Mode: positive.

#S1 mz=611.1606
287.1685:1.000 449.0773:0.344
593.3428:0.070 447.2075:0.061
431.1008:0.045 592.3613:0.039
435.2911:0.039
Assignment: Tentative composition C27H31O16+. A better scan would help confirm this. Much of the strong signal is not assigned to this ion. Eluted at 2489 s. Collision energy 35.

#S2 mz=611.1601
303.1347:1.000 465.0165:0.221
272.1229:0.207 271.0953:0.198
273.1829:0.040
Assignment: Tentative composition C27H31O16+. A better scan would help confirm this. Much of the strong signal is not assigned to this ion. Eluted at 2525 s. Collision energy 35.

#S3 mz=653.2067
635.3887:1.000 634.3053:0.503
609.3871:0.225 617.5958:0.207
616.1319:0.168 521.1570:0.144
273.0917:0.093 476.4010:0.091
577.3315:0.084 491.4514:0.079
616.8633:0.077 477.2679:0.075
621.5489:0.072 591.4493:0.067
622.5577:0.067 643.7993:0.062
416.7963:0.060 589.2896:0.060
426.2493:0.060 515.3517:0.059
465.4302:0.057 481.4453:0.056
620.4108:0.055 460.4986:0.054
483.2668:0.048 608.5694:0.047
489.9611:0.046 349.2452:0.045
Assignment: Tentative composition C30H37O16+. A better scan would help confirm this. Much of the strong signal is not assigned to this ion. Eluted at 2508 s. Collision energy 35.

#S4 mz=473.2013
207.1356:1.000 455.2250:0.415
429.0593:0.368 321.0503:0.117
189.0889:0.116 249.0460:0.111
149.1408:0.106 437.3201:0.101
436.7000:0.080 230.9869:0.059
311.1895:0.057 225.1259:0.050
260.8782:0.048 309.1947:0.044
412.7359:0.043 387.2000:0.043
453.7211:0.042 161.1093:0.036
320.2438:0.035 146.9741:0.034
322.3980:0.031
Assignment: Tentative composition C22H33O11+. Much of the strong signal is not assigned to this ion. Eluted at 2514 s. Collision energy 35.

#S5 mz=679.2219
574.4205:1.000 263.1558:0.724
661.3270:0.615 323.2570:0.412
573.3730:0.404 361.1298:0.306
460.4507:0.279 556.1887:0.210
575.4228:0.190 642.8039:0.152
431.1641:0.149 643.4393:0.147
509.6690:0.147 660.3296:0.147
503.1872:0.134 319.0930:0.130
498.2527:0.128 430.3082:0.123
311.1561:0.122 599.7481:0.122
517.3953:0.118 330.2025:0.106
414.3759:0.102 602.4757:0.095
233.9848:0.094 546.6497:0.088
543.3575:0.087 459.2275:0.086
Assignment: Tentative composition C30H40NaO16+. A better scan would help confirm this. Much of the strong signal is not assigned to this ion. Eluted at 2356 s. Collision energy 35.

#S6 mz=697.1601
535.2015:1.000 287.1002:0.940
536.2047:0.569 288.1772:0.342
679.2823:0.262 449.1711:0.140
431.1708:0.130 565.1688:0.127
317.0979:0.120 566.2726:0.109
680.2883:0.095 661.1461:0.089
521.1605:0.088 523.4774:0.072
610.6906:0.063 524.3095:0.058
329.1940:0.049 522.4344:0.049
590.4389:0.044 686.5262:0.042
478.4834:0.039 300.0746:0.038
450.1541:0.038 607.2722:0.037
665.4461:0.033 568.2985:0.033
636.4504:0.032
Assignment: Tentative composition C30H33O19+. A better scan would help confirm this. Much of the strong signal is not assigned to this ion. Eluted at 2332 s. Collision energy 35.

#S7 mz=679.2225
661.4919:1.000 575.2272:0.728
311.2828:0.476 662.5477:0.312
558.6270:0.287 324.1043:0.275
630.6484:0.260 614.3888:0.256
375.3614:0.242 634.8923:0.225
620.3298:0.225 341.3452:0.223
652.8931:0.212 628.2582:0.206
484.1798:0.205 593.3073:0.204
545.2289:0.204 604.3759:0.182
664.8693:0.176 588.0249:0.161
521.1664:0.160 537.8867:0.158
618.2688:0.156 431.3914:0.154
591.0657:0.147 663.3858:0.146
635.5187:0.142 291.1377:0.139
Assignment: Tentative composition C30H40NaO16+. A better scan would help confirm this. Much of the strong signal is not assigned to this ion. Eluted at 2363 s. Collision energy 35.

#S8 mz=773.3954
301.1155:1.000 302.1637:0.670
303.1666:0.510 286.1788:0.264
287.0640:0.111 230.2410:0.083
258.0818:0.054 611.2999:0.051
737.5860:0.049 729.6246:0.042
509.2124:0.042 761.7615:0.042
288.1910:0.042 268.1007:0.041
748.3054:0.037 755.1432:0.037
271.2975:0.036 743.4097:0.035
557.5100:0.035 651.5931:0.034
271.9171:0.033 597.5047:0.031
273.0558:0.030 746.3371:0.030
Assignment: Tentative composition C38H61O16+. A better scan would help confirm this. Eluted at 2337 s. Collision energy 35.

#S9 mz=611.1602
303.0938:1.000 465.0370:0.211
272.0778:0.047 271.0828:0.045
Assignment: Tentative composition C27H31O16+. A better scan would help confirm this. Eluted at 2529 s. Collision energy 35.

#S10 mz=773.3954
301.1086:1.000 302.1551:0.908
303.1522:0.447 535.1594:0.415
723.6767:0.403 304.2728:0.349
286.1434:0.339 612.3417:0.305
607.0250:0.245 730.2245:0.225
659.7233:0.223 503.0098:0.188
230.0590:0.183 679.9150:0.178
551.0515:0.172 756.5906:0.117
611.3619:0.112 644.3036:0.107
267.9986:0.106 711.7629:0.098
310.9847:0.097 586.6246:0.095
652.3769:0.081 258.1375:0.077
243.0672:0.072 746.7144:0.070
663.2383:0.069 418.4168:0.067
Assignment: Tentative composition C38H61O16+. A better scan would help confirm this. Much of the strong signal is not assigned to this ion. Eluted at 2337 s. Collision energy 35.

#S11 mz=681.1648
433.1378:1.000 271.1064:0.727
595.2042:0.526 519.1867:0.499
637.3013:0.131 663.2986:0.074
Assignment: Ranked ion formulas (unconfirmed): C41H27F2N2O4S+, score 0.30. Eluted at 2478 s. Collision energy 35.

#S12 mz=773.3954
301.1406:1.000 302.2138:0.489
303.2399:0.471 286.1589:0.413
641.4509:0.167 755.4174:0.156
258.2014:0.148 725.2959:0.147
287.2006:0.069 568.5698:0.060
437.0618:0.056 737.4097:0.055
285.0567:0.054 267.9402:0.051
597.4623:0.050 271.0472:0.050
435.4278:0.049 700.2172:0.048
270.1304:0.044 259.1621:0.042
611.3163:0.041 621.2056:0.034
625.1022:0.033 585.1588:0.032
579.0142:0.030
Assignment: Tentative composition C38H61O16+. A better scan would help confirm this. Much of the strong signal is not assigned to this ion. Eluted at 2340 s. Collision energy 35.

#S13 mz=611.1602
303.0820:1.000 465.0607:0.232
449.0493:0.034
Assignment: Tentative composition C27H31O16+. A better scan would help confirm this. Eluted at 2534 s. Collision energy 35.

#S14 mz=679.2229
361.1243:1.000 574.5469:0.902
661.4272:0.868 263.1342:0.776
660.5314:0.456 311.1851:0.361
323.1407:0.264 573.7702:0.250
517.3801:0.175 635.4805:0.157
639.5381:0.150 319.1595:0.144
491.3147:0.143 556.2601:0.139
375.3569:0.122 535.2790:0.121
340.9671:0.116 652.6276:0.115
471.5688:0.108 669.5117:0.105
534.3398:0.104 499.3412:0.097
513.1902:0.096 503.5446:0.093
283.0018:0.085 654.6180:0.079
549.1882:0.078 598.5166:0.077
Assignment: Tentative composition C30H40NaO16+. A better scan would help confirm this. Much of the strong signal is not assigned to this ion. Eluted at 2354 s. Collision energy 35.

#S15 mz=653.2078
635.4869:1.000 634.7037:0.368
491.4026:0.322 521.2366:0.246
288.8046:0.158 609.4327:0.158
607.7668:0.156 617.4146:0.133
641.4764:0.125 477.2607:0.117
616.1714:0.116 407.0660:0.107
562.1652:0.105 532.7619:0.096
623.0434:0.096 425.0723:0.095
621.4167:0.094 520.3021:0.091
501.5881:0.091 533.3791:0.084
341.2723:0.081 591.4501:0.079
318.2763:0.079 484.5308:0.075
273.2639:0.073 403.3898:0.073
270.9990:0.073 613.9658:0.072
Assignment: Tentative composition C30H37O16+. Much of the strong signal is not assigned to this ion. Eluted at 2511 s. Collision energy 35.

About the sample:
Listed for the study as a whole: Petroselinum crispum, blank sample
MS platform: LTQ-FT (Thermo Fisher Scientific)
Sample metadata: cultivar: Paramount; treatment: cultivation shelf grown, 15N labeled; organism: Petroselinum crispum; tissue: shoot
Project: LC-MS analysis of parsley
Accession: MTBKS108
